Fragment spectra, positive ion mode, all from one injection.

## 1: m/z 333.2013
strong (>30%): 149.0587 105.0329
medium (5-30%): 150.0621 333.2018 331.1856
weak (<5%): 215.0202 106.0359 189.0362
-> Tentative composition C20H27O4+. The selected precursor is its M+2 isotope peak. tR 6.3 min.

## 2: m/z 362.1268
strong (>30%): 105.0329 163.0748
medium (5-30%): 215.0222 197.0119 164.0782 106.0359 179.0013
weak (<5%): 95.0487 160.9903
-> Ranked ion formulas (unconfirmed): C17H21N3O4P+, score 0.13. tR 6.6 min.

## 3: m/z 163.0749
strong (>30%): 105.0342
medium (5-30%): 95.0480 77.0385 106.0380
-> Composition C10H11O2+; not identified further. A better scan would help confirm this. tR 6.5 min.
Possible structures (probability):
Allyl benzoate, C=CCOC(=O)c1ccccc1 as [M+H]+ 0.34
Benzoylacetone, CC(=O)CC(=O)c1ccccc1 as [M+H]+ 0.10
3-hydroxypropyl benzoate, O=C(OCCCO)c1ccccc1 as [M+H-H2O]+ 0.05
other 0.51
Peak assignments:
77.0385 C6H5+
95.0480 C6H7O+
105.0342 C7H5O+

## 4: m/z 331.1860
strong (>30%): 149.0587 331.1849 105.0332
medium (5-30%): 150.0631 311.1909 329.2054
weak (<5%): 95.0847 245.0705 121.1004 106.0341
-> [M+Na]+ of C18H28O4; best candidate, uncertain: 2-(2-heptoxyethoxy)ethyl benzoate, CCCCCCCOCCOCCOC(=O)c1ccccc1. tR 6.4 min.
Possible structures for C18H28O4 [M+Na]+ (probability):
2-(2-heptoxyethoxy)ethyl benzoate, CCCCCCCOCCOCCOC(=O)c1ccccc1 0.55
other 0.45
Peak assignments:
105.0332 C7H5O+
331.1849 C18H28NaO4+ (precursor)

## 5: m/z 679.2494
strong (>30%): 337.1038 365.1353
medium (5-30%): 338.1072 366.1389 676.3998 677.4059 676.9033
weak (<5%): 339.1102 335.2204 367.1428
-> Ranked ion formulas (unconfirmed): C29H43O18+, score 0.10. tR 6.6 min.

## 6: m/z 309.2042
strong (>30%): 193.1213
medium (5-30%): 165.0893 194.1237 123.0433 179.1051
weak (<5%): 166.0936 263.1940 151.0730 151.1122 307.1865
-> Likely formula C18H28O4 ([M+H]+, ion C18H29O4+). tR 6.4 min.
Peak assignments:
123.0433 C7H7O2+
165.0893 C10H13O2+
179.1051 C11H15O2+
193.1213 C12H17O2+

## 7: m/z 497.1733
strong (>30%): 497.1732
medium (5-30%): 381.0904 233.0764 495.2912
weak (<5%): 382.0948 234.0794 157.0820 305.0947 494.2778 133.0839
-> Likely formula C25H30O9 ([M+Na]+, ion C25H30NaO9+). tR 5.6 min.
Peak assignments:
157.0820 C6H14NaO3+
233.0764 C11H14NaO4+
381.0904 C19H18NaO7+
497.1732 C25H30NaO9+ (precursor)

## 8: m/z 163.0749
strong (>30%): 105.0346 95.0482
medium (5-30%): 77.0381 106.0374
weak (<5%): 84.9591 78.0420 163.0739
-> Composition C10H11O2+; not identified further. A better scan would help confirm this. tR 6.6 min.
Possible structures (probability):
Allyl benzoate, C=CCOC(=O)c1ccccc1 as [M+H]+ 0.34
Benzoylacetone, CC(=O)CC(=O)c1ccccc1 as [M+H]+ 0.10
3-hydroxypropyl benzoate, O=C(OCCCO)c1ccccc1 as [M+H-H2O]+ 0.05
other 0.51
Peak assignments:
77.0381 C6H5+
95.0482 C6H7O+
105.0346 C7H5O+
163.0739 C10H11O2+ (precursor)

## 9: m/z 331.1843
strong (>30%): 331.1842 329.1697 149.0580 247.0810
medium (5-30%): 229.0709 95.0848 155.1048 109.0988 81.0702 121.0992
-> Tentative composition C18H28NaO4+. A better scan would help confirm this. tR 5.9 min.

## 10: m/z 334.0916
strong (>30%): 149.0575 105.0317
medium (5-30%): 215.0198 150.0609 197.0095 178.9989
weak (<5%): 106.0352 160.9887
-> No confident match or formula. tR 6.0 min.

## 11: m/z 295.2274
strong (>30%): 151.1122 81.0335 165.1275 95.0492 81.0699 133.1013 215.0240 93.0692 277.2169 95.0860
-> Likely the lipid FA 18:3;O (C18H30O3, [M+H]+). tR 6.8 min.
Peak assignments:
81.0335 C5H5O+
81.0699 C6H9+
93.0692 C7H9+
95.0492 C6H7O+
95.0860 C7H11+
133.1013 C10H13+
151.1122 C10H15O+
165.1275 C11H17O+
277.2169 C18H29O2+

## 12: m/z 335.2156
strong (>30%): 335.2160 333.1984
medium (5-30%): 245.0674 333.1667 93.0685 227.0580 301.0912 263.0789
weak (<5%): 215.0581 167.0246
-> Tentative composition C20H29O4+. The selected precursor is its M+2 isotope peak. tR 5.7 min.

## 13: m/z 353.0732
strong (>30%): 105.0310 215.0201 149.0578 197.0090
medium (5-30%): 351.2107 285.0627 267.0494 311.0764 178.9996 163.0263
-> Ranked ion formulas (unconfirmed): C13H13N4O8+, score 0.19. tR 6.0 min.

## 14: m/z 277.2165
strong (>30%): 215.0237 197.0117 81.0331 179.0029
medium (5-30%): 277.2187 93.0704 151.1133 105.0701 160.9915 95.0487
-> Tentative composition C18H29O2+. tR 6.8 min.
Peak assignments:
81.0331 C5H5O+
93.0704 C7H9+
95.0487 C6H7O+
105.0701 C8H9+
151.1133 C10H15O+
277.2187 C18H29O2+ (precursor)

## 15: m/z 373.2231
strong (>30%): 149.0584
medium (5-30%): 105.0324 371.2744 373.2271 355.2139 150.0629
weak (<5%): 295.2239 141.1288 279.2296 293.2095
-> Ranked ion formulas (unconfirmed): C20H29N4O3+, score 0.10. tR 6.2 min.

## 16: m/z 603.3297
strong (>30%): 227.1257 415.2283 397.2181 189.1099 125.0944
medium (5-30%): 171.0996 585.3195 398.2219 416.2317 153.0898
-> Losses from the precursor: H2O to 585.3195. tR 5.8 min.

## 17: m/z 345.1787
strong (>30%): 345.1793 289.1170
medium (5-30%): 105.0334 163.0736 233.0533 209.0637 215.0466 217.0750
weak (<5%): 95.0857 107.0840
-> Likely formula C15H31O5P ([M+Na]+, ion C15H31NaO5P+). A better scan would help confirm this. tR 6.4 min.
Possible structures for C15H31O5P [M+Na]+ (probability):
butyl 3-dibutoxyphosphorylpropanoate, CCCCOC(=O)CCP(=O)(OCCCC)OCCCC 0.33
butyl 2-dibutoxyphosphorylpropanoate, CCCCOC(=O)C(C)P(=O)(OCCCC)OCCCC 0.05
other 0.62
Peak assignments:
95.0857 C7H11+
105.0334 C7H5O+
215.0466 C7H13NaO4P+
233.0533 C7H15NaO5P+
289.1170 C11H23NaO5P+
345.1793 C15H31NaO5P+ (precursor)

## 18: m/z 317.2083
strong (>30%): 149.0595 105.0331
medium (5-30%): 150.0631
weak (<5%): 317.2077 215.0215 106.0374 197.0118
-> Tentatively the lipid FA 18:3;O (C18H30O3, [M+Na]+). Another ion of the same compound would help confirm this. tR 6.7 min.
Peak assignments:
149.0595 C9H9O2+
317.2077 C18H30NaO3+ (precursor)

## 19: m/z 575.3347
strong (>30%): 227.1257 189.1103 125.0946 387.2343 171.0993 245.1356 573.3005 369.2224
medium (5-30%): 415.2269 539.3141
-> Losses from the precursor: 2 H2O to 539.3141. tR 5.7 min.

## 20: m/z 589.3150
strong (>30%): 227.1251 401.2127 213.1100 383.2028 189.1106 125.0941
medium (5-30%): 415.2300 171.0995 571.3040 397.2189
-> Tentative composition C29H49O12+. Another ion of the same compound would help confirm this. tR 5.6 min.
Peak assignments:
189.1106 C9H17O4+
213.1100 C11H17O4+
383.2028 C20H31O7+
397.2189 C21H33O7+
401.2127 C20H33O8+
415.2300 C21H35O8+

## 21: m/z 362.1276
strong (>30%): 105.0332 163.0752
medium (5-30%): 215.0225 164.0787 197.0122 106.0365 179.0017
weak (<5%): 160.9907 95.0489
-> Unassigned. tR 6.7 min.

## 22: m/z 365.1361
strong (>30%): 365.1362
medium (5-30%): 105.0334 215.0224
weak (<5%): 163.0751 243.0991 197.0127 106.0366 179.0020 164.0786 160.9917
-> [M+Na]+ of C20H22O5; best candidate, uncertain: Di(propylene glycol) dibenzoate, CC(COCC(C)OC(=O)c1ccccc1)OC(=O)c1ccccc1. tR 6.7 min.
Possible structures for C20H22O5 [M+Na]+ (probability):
Di(propylene glycol) dibenzoate, CC(COCC(C)OC(=O)c1ccccc1)OC(=O)c1ccccc1 0.55
2-(2-benzoyloxypropoxy)propyl benzoate, CC(COC(=O)c1ccccc1)OCC(C)OC(=O)c1ccccc1 0.16
2-(1-benzoyloxypropan-2-yloxy)propyl benzoate, CC(COC(=O)c1ccccc1)OC(C)COC(=O)c1ccccc1 0.07
other 0.22
Peak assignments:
105.0334 C7H5O+
163.0751 C10H11O2+
365.1362 C20H22NaO5+ (precursor)

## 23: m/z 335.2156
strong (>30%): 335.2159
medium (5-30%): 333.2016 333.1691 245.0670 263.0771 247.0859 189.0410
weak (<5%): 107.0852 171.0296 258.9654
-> Not annotated. tR 5.7 min.

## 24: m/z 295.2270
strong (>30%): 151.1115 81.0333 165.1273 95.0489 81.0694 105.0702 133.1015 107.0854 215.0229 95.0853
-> Likely the lipid FA 18:3;O (C18H30O3, [M+H]+). tR 6.7 min.
Peak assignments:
81.0333 C5H5O+
81.0694 C6H9+
95.0489 C6H7O+
95.0853 C7H11+
105.0702 C8H9+
107.0854 C8H11+
133.1015 C10H13+
151.1115 C10H15O+
165.1273 C11H17O+

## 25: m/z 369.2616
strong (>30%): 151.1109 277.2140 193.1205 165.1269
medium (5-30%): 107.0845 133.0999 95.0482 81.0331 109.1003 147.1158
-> Likely the lipid MG 18:3;O (C21H36O5, [M+H]+). tR 6.4 min.
Peak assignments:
81.0331 C5H5O+
95.0482 C6H7O+
107.0845 C8H11+
109.1003 C8H13+
133.0999 C10H13+
147.1158 C11H15+
151.1109 C10H15O+
165.1269 C11H17O+
193.1205 C12H17O2+
277.2140 C18H29O2+

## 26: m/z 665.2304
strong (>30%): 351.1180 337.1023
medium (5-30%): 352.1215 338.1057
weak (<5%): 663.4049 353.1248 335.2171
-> Ranked ion formulas (unconfirmed): C28H41O18+, score 0.44. tR 6.3 min.

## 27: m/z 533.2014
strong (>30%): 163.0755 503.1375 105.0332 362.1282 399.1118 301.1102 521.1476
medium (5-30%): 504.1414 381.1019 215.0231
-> Tentative composition C26H26FN8O4+. This spectrum alone may not be enough to confirm it. tR 6.8 min.
Possible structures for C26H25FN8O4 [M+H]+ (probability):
C#CCN(Cc1cc2c(=O)[nH]c(C)nc2cc1C)c1ccc(C(=O)NC(CCc2nn[nH]n2)C(=O)O)c(F)c1 0.50
other 0.50

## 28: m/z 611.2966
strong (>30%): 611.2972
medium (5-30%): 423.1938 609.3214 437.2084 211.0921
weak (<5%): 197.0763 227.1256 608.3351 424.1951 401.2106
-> Composition C29H48NaO12+; not identified further. tR 5.6 min.

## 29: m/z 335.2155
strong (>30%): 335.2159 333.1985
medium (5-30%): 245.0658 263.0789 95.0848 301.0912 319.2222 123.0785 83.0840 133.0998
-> Small ions: 83.0840 C6H11+. tR 5.8 min.

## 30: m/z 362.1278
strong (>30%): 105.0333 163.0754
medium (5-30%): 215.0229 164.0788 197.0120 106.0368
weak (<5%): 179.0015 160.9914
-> Not annotated. tR 6.7 min.

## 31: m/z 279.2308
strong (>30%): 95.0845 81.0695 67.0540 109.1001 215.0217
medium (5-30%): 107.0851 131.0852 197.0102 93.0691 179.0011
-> Likely the lipid FA 18:3 (C18H30O2, [M+H]+). tR 6.5 min.
Peak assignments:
67.0540 C5H7+
81.0695 C6H9+
93.0691 C7H9+
95.0845 C7H11+
107.0851 C8H11+
109.1001 C8H13+
131.0852 C10H11+

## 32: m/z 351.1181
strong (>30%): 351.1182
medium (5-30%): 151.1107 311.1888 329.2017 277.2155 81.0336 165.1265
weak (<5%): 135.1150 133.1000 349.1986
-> Composition C19H20NaO5+; not identified further. Another ion of the same compound would help confirm this. tR 6.3 min.

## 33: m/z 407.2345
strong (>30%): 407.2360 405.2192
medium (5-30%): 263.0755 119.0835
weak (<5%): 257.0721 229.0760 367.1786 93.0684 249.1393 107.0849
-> Ranked ion formulas (unconfirmed): C25H31N2O3+, score 0.32. tR 5.7 min.

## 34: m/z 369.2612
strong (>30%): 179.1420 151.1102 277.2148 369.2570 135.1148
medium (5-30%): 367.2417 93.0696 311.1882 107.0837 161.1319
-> Tentatively the lipid MG 18:3;O (C21H36O5, [M+H]+). tR 6.3 min.
Peak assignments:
93.0696 C7H9+
107.0837 C8H11+
151.1102 C10H15O+
161.1319 C12H17+
179.1420 C12H19O+
277.2148 C18H29O2+
311.1882 C17H27O5+

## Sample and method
Source: Homo sapiens
MS platform: impact
Method: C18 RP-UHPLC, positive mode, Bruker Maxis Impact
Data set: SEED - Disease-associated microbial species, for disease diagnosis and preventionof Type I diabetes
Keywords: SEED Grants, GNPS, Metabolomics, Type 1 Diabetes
